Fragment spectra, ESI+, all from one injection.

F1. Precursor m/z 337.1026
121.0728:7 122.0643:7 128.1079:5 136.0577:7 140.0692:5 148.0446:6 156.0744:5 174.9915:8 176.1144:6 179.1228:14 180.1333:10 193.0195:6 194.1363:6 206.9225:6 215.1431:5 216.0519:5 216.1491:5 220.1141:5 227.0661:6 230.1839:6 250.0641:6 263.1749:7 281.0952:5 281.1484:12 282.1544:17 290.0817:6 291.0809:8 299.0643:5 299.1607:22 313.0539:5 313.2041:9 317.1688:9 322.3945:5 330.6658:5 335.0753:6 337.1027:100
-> By mass alone: 128.1079 C7H14NO+. No formula scored well. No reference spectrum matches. Retention time: 37 s.

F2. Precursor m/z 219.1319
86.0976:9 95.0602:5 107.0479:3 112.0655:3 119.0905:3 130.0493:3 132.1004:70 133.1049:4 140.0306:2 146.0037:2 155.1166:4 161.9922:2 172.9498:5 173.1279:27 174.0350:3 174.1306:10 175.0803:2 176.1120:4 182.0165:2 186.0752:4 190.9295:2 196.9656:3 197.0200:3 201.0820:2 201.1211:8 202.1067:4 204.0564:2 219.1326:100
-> Neutral losses: H2O to 201.1211. No formula scored well. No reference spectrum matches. Retention time: 34 s.

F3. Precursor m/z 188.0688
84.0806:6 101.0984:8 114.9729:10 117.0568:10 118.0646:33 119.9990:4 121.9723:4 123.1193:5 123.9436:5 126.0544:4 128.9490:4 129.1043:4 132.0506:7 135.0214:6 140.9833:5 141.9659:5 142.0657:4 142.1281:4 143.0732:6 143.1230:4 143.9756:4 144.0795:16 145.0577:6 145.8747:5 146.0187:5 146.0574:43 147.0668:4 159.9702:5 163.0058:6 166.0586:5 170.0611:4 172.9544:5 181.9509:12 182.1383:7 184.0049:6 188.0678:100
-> Best ion formula, uncertain: C9H11NNaO2+. Retention time: 52 s.

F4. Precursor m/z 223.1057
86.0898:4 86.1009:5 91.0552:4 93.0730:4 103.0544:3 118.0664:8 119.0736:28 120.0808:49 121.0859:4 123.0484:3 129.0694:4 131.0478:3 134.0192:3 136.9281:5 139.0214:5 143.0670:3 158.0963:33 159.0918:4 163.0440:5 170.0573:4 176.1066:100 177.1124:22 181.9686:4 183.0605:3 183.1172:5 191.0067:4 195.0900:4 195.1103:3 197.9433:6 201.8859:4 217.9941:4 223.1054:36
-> No formula scored well. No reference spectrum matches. Retention time: 38 s.

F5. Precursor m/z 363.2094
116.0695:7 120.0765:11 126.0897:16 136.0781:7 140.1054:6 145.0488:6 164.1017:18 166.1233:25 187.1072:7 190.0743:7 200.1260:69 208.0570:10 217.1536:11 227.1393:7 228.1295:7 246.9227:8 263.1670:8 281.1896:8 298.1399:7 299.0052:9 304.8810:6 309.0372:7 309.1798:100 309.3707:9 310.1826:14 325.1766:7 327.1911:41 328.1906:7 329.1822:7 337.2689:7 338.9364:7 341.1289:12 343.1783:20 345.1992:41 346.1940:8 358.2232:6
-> Neutral losses: H2O to 345.1992. By mass alone: 116.0695 C5H10NO2+. No formula scored well. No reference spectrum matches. Retention time: 47 s.

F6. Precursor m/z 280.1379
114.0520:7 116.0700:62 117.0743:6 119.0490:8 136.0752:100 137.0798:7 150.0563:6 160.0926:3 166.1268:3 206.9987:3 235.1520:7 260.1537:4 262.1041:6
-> By mass alone: 116.0700 C5H10NO2+. Ranked ion formulas (unconfirmed): C11H22NO7+ (54% of fragment height); C15H22NO2S+ (60% of fragment height). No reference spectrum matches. Retention time: 43 s.

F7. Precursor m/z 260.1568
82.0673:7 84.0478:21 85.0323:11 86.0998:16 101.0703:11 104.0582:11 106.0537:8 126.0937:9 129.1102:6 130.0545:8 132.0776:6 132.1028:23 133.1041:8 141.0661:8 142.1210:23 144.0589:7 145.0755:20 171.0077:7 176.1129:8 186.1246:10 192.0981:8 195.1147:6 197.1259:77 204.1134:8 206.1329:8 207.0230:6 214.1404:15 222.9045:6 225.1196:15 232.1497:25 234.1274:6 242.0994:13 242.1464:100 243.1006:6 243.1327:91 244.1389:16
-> Neutral losses: H2O to 242.1464, H2O + NH3 to 225.1196. No formula scored well. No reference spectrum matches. Retention time: 35 s.

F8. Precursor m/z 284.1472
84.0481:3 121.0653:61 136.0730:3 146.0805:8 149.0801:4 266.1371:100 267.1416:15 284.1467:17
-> C14H22NO5+; most likely C14H21NO5 as [M+H]+. No structure assigned. Retention time: 35 s.
Peaks:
m/z 284.1467 precursor
m/z 266.1371 C14H20NO4+
m/z 149.0801 C6H13O4+
m/z 146.0805 C6H12NO3+
m/z 121.0653 C8H9O+

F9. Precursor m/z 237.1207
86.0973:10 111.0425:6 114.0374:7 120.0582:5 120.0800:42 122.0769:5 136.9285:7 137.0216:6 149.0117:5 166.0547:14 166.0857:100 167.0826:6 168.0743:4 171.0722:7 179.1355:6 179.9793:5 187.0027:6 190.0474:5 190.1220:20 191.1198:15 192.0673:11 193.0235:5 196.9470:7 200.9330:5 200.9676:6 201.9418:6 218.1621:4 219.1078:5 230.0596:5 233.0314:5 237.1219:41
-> Best ion formula, uncertain: C10H18N2NaO3+. Class: Carboxylic acids and derivatives. This scan alone may not settle the call. Retention time: 57 s.
Peaks:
m/z 237.1219 precursor
m/z 167.0826 C8H11N2O2+
m/z 166.0857 C9H12NO2+
m/z 137.0216 C5H6NaO3+
m/z 120.0800 C8H10N+
m/z 111.0425 C4H8NaO2+
m/z 86.0973 C5H12N+

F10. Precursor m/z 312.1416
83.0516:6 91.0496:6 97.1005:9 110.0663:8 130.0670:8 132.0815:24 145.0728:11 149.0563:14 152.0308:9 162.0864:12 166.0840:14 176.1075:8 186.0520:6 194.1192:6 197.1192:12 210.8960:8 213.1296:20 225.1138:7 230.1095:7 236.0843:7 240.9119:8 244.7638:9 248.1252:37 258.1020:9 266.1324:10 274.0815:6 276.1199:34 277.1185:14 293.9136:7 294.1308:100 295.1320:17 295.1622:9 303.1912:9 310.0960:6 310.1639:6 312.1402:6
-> The ion is C15H22NO6+. This scan alone may not settle the call. Retention time: 48 s.

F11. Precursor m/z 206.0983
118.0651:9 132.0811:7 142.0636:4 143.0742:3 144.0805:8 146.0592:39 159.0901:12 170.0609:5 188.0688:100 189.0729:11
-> Best ion formula, uncertain: C15H12N+. Possibly formed in the source. Some main peaks are unassigned, so the spectrum may be mixed. Retention time: 53 s.

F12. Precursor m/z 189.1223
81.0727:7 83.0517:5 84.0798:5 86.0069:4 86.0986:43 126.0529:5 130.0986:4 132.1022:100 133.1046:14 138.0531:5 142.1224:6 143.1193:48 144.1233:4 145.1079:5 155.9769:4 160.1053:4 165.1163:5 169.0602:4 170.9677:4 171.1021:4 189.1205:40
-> C8H17N2O3+; most likely C8H16N2O3 as [M+H]+. No structure assigned. Class: Carboxylic acids and derivatives. This scan alone may not settle the call. Retention time: 40 s.
Peaks:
m/z 143.1193 C7H15N2O+
m/z 132.1022 C6H14NO2+
m/z 84.0798 C5H10N+
Structure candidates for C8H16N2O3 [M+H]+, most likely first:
Gly-Ile, CCC(C)C(NC(=O)CN)C(=O)O, p=0.14
not listed, p=0.86

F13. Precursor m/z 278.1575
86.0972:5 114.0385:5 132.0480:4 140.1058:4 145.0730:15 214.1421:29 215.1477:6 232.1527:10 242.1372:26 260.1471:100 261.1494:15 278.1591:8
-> The ion is C12H24NO6+. This scan alone may not settle the call. Retention time: 34 s.

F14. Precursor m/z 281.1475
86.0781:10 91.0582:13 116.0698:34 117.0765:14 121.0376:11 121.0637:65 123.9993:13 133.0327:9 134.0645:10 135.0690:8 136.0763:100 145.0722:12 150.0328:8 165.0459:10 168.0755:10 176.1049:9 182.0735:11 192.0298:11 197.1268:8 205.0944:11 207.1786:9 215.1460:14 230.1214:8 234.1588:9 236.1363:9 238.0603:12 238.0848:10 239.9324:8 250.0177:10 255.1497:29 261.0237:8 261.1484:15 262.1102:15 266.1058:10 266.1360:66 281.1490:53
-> Best ion formula, uncertain: C12H22N2NaO4+. Retention time: 36 s.
Peaks:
m/z 281.1490 precursor
m/z 205.0944 C9H14N2NaO2+
m/z 197.1268 C8H18N2NaO2+
m/z 176.1049 C9H15NNaO+
m/z 136.0763 C8H10NO+
m/z 123.9993 C3H3NNaO3+
m/z 121.0376 C4H6N2NaO+
m/z 116.0698 C5H10NO2+

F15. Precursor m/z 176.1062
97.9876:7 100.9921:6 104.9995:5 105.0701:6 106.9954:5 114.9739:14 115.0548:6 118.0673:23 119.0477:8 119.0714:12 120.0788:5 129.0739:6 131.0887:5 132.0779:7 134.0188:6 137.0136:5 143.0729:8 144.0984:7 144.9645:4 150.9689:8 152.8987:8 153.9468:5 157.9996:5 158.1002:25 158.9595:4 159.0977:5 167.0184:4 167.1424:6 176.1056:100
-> Best ion formula, uncertain: C11H14NO+. This scan alone may not settle the call. Retention time: 40 s.

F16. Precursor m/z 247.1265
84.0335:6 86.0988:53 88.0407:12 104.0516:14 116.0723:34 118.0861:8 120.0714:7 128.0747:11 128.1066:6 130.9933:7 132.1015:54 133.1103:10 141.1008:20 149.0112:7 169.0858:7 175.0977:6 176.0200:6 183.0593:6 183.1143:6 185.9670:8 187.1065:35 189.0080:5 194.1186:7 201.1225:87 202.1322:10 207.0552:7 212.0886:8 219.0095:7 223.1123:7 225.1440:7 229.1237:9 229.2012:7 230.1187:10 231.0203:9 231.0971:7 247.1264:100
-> Neutral losses: C2H4O2 to 187.1065. By mass alone: 118.0861 C5H12NO2+. No formula scored well. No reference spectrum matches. Retention time: 45 s.

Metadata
Source: Homo sapiens
Mass spectrometer: impact
Extract: ethanol-water (9:1)
Time: day 24
Clinical group: healthy
Material: feces
Method: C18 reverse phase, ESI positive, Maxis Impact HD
Dataset: Malawi Legume Study
Keywords: Stool, metabolomics
